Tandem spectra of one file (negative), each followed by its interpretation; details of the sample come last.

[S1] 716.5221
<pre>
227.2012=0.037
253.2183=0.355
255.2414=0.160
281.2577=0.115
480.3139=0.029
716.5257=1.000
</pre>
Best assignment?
C39H75NO8P-; most likely C39H76NO8P as [M-H]-. No structure assigned. Class: Glycerophospholipids. It comes off at 0.6 min.
Fragment ions: 227.2012 C14H27O2-; 253.2183 C16H29O2-; 716.5257 C39H75NO8P- (precursor)

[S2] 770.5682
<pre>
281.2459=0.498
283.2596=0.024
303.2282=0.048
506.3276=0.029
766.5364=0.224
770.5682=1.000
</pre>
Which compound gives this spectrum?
Tentative composition C43H81NO8P-. It comes off at 0.6 min.

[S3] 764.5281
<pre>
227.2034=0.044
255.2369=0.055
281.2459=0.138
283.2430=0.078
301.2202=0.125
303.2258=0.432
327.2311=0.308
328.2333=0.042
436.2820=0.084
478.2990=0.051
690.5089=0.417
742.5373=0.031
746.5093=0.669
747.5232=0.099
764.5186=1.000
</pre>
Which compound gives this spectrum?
Tentatively the lipid PE 38:5 (C43H76NO8P, [M-H]-). This scan alone may not settle the call. It comes off at 0.6 min.
Fragment ions: 227.2034 C14H27O2-; 283.2430 C21H31-; 436.2820 C21H43NO6P-; 746.5093 C43H73NO7P- (loss of H2O); 764.5186 C43H75NO8P- (precursor)

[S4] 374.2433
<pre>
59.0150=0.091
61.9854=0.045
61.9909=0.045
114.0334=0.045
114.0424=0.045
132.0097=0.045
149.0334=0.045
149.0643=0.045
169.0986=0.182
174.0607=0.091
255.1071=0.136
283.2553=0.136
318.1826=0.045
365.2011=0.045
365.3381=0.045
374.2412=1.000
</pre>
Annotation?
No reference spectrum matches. Formula: undetermined. Precursor loses C4H8 to 318.1826. By mass alone: 59.0150 C2H3O2-. It comes off at 0.6 min.

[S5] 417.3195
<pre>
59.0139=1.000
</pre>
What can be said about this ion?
Ion formula C23H45O6-; adduct and structure open. This scan alone may not settle the call. It comes off at 0.6 min.
Fragment ions: 59.0139 C2H3O2-

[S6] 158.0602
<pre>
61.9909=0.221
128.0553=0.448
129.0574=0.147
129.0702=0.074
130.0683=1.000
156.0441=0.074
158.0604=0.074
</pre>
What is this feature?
Ion formula C10H8NO-; adduct and structure open. This scan alone may not settle the call. It comes off at 0.6 min.

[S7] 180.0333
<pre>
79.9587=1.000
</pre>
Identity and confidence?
Ion formula C5H10NO4S-; adduct and structure open. This scan alone may not settle the call. It comes off at 0.6 min.

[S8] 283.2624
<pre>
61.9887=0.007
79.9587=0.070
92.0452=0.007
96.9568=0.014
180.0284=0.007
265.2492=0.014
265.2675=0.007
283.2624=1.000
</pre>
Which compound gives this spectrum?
Ion formula C18H35O2-; adduct and structure open. This scan alone may not settle the call. It comes off at 0.6 min.

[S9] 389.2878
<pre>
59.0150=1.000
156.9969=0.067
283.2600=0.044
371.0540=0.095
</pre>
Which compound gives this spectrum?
Ion formula C21H41O6-; adduct and structure open. This scan alone may not settle the call. It comes off at 0.6 min.
Fragment ions: 59.0150 C2H3O2-

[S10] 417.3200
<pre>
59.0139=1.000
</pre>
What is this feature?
Ion formula C23H45O6-; adduct and structure open. This scan alone may not settle the call. It comes off at 0.6 min.
Fragment ions: 59.0139 C2H3O2-

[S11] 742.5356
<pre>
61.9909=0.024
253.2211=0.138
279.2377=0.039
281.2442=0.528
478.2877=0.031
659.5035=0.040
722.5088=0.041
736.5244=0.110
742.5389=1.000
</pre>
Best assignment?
Ion formula C41H77NO8P-; adduct and structure open. It comes off at 0.7 min.

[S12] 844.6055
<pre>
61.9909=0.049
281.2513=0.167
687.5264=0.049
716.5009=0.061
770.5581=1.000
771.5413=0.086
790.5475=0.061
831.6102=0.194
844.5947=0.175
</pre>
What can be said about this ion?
Ion formula C46H87NO10P-; adduct and structure open. Much of the strong signal is not assigned to this ion. It comes off at 0.7 min.

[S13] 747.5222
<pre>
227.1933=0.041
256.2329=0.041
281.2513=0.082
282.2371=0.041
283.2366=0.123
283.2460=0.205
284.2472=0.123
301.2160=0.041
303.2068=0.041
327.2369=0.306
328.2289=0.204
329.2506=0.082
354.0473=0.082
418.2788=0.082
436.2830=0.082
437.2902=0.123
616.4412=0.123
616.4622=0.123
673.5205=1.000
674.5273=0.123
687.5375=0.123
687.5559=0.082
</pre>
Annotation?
Tentative composition C40H76O10P-. It comes off at 0.7 min.
Fragment ions: 301.2160 C20H29O2-; 329.2506 C22H33O2-; 437.2902 C25H41O6-; 673.5205 C38H74O7P- (loss of C2H2O3)

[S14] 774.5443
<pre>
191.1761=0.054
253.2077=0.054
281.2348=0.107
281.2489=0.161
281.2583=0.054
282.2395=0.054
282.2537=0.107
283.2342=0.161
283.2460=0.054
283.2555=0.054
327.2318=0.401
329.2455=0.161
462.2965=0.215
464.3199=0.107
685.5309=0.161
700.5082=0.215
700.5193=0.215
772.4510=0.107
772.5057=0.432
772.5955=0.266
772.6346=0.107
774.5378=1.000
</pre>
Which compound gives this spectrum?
Tentative composition C45H77NO7P-. It comes off at 0.7 min.

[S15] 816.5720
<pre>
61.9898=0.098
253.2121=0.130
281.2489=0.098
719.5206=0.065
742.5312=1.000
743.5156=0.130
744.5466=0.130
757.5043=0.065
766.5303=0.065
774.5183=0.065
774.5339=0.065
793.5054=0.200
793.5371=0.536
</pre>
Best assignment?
Ion formula C44H83NO10P-; adduct and structure open. Much of the strong signal is not assigned to this ion. It comes off at 0.7 min.

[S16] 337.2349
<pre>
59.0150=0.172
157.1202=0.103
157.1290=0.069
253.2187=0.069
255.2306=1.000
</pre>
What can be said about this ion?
Tentative composition C18H34NaO4-. This ion alone may not settle the call. It comes off at 0.7 min.

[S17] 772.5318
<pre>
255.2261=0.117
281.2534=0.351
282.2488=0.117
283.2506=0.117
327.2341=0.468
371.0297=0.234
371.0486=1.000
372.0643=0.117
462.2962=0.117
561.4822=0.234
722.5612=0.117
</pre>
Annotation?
Tentative composition C45H75NO7P-. This scan alone may not settle the call. The spectrum may be mixed. It comes off at 0.7 min.

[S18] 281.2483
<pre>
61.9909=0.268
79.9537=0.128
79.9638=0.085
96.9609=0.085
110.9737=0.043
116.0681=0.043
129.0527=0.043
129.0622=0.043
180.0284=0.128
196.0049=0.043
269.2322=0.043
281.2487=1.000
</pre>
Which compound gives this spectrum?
Tentative composition C18H33O2-. May be an in-source fragment. It comes off at 0.7 min.

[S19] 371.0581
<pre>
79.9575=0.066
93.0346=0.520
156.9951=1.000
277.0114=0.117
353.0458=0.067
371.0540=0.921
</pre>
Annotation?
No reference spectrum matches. Ranked ion formulas (unconfirmed): C14H15N2O8S-, score 0.16; C11H19N2O8S2-, score 0.09. It comes off at 0.7 min.

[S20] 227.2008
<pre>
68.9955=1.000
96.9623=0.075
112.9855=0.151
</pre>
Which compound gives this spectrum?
Tentative composition C14H27O2-. This scan alone may not settle the call. Much of the strong signal is not assigned to this ion. It comes off at 0.7 min.

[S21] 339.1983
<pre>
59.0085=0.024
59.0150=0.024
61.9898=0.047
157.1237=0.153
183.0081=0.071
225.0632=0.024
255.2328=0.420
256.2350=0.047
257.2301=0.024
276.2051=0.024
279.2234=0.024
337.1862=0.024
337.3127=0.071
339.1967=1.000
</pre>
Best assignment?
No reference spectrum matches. Ranked ion formulas (unconfirmed): C19H31O3S-, score 0.35. By mass alone: 59.0150 C2H3O2-. It comes off at 0.7 min.

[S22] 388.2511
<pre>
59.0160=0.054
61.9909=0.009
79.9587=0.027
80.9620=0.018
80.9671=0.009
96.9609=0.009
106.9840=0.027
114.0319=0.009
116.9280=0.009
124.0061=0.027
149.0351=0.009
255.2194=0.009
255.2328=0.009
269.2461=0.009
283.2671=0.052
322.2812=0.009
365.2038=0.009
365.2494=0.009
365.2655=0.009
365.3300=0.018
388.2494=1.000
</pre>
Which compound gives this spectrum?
Tentative composition C20H38NO4S-. It comes off at 0.7 min.

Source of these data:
Species: Homo sapiens
MS platform: ABI Sciex 6600 TripleTOF
Preparation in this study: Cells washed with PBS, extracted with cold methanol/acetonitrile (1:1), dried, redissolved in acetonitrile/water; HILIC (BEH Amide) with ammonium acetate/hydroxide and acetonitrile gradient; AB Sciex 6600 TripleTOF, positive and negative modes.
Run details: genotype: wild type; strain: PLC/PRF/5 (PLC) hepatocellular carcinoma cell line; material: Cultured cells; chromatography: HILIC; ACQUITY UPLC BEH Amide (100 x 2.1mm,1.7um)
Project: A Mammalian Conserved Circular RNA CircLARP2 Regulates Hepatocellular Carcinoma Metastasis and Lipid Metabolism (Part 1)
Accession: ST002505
